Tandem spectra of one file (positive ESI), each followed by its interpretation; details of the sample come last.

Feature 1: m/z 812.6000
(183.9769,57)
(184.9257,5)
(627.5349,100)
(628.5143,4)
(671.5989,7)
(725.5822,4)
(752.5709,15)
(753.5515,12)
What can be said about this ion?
Best ion formula, uncertain: C46H85NO8P+. The selected precursor is its M+2 isotope peak. Eluted at 52.8 min.

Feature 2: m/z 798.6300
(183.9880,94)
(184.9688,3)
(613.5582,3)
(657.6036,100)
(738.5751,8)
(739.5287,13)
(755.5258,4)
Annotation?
Best ion formula, uncertain: C46H89NO7P+. Eluted at 52.9 min.

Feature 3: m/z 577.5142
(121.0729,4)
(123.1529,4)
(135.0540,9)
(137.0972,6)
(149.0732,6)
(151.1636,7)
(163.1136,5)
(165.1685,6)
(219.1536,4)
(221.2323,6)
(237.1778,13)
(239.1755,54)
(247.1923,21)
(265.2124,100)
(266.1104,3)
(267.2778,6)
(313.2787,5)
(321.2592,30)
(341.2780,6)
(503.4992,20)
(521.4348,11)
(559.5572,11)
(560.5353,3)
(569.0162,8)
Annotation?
Ion formula C37H69O4+; adduct and structure open. This scan alone may not settle the call. Eluted at 52.8 min.

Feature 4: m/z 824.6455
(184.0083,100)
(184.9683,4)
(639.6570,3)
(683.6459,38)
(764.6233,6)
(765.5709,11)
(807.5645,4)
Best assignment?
Best ion formula, uncertain: C48H91NO7P+. This scan alone may not settle the call. Eluted at 52.9 min.

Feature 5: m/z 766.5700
(184.0051,44)
(361.2562,4)
(378.2752,8)
(389.2810,3)
(406.2897,21)
(526.3639,4)
(625.5519,100) (C42H73O3+)
(707.5303,12) (C42H76O6P+ (C2H5NO lost))
(748.5905,5)
(749.5236,3)
Identity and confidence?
Best ion formula, uncertain: C44H81NO7P+. Eluted at 52.8 min.

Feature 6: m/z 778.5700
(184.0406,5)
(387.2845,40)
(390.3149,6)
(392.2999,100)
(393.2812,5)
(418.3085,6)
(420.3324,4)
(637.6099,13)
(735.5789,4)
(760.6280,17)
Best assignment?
Ion formula C45H81NO7P+; adduct and structure open. Eluted at 52.9 min.

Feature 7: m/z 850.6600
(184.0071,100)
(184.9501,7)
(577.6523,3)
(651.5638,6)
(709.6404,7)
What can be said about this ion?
Best ion formula, uncertain: C50H93NO7P+. This scan alone may not settle the call. Eluted at 53.0 min.

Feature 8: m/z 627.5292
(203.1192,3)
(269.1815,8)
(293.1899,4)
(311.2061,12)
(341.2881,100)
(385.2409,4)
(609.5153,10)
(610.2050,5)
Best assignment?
Best ion formula, uncertain: C41H71O4+. Some main peaks are unassigned, so the spectrum may be mixed. Eluted at 52.9 min.

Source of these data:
Species: Homo sapiens
Instrument: LTQ Orbitrap Velos
Preparation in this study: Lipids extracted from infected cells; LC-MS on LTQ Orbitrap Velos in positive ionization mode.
Time: 24 h post-infection
Strain: 2B4
Treatment: icSARS-CoV infection
Dose: MOI 5
Method: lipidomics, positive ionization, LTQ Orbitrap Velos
Material: cells
Project: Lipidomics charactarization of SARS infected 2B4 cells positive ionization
Tags: proteomics
